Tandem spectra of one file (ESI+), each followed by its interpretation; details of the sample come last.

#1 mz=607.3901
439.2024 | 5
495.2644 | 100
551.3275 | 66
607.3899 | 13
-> Tentative composition C38H56O4P+. (p = 0.70). RT 2912 s.
Structure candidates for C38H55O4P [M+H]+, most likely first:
  CC(C)(C)c1ccc(OP(=O)(Oc2ccc(C(C)(C)C)cc2C(C)(C)C)Oc2ccc(C(C)(C)C)cc2C(C)(C)C)cc1 (in silico) (0.14)
  other (0.86)
Peak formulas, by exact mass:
  m/z 607.3899 C38H56O4P+ (precursor)
  m/z 551.3275 C34H48O4P+ (loss of C4H8)
  m/z 495.2644 C30H40O4P+
  m/z 439.2024 C26H32O4P+

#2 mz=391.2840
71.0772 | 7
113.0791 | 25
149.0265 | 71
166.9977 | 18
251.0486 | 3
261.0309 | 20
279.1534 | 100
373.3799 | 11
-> C24H39O4+; most likely C24H38O4 as [M+H]+. No structure assigned. Much of the strong signal is not assigned to this ion. RT 2920 s.

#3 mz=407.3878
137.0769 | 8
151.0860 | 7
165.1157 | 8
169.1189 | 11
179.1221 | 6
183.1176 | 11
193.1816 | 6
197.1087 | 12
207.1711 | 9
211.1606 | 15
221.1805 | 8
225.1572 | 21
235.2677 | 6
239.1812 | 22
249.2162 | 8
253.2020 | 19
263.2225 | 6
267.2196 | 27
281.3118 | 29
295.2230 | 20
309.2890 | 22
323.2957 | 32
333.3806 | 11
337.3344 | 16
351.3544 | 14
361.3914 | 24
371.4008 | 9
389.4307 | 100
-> The ion is C27H51O2+. A better scan would help confirm this. Much of the strong signal is not assigned to this ion. RT 2917 s.

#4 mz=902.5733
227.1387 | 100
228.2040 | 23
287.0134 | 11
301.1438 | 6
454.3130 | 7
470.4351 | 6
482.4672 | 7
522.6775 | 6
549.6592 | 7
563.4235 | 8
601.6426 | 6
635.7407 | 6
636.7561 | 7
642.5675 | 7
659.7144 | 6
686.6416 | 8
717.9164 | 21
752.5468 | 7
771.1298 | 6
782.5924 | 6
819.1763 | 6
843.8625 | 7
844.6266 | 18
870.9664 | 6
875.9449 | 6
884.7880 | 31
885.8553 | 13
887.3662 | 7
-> Tentative composition C47H85NO13P+. (p = 0.53). RT 2943 s.
Peak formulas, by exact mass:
  m/z 563.4235 C34H60O4P+
  m/z 470.4351 C32H56NO+
  m/z 301.1438 C18H21O4+
  m/z 287.0134 C7H12O10P+
  m/z 227.1387 C9H24O4P+

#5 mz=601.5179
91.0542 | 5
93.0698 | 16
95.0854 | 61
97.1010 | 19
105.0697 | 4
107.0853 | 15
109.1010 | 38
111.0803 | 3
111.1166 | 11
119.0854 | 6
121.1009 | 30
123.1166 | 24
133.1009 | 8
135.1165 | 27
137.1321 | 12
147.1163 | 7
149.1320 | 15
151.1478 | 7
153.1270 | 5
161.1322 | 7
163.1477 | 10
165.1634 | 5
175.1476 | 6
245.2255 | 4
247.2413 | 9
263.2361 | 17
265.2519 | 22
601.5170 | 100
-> C39H69O4+; most likely C39H70O5 as [M+H-H2O]+. No structure assigned. (p = 0.84). RT 2928 s.
Peak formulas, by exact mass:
  m/z 601.5170 C39H69O4+ (precursor)
  m/z 265.2519 C18H33O+
  m/z 263.2361 C18H31O+
  m/z 247.2413 C18H31+
  m/z 245.2255 C18H29+
  m/z 175.1476 C13H19+
  m/z 165.1634 C12H21+
  m/z 163.1477 C12H19+
  m/z 161.1322 C12H17+
  m/z 153.1270 C10H17O+
  m/z 151.1478 C11H19+
  m/z 149.1320 C11H17+
  m/z 147.1163 C11H15+
  m/z 137.1321 C10H17+
  m/z 135.1165 C10H15+
  m/z 133.1009 C10H13+
  m/z 123.1166 C9H15+
  m/z 121.1009 C9H13+
  m/z 119.0854 C9H11+
  m/z 111.1166 C8H15+
  m/z 111.0803 C7H11O+
  m/z 109.1010 C8H13+
  m/z 107.0853 C8H11+
  m/z 105.0697 C8H9+
  m/z 97.1010 C7H13+
  m/z 95.0854 C7H11+
  m/z 93.0698 C7H9+
  m/z 91.0542 C7H7+

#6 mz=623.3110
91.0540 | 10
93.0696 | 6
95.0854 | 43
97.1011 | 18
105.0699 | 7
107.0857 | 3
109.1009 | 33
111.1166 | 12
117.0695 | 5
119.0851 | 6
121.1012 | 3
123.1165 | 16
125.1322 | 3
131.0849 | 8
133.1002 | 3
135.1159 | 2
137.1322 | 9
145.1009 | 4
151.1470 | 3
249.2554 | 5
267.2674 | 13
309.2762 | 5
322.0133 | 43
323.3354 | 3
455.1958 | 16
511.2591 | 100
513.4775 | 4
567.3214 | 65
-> Fragments with one fitting formula: 137.1322 C10H17+, 131.0849 C10H11+, 123.1165 C9H15+, 119.0851 C9H11+, 111.1166 C8H15+, 109.1009 C8H13+, 105.0699 C8H9+, 97.1011 C7H13+, 95.0854 C7H11+, 93.0696 C7H9+, 91.0540 C7H7+. RT 2915 s.

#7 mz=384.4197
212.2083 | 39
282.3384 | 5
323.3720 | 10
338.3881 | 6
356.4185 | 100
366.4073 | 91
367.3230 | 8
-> Tentative composition C25H54NO+. A better scan would help confirm this. RT 2908 s.

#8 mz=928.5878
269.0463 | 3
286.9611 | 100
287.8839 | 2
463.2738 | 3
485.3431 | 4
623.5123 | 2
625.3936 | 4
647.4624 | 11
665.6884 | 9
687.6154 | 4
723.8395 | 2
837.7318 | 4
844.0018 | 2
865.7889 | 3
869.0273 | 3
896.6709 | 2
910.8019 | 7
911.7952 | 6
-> Tentative composition C49H87NO13P+. (p = 0.64). RT 2936 s.
Peak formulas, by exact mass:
  m/z 647.4624 C35H68O8P+

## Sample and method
Source: Homo sapiens
Mass spectrometer: LTQ Orbitrap Velos
Treatment: mock infection (control)
Method: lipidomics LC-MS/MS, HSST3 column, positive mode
Material: primary lung fibroblasts
Time: 12 h
Project: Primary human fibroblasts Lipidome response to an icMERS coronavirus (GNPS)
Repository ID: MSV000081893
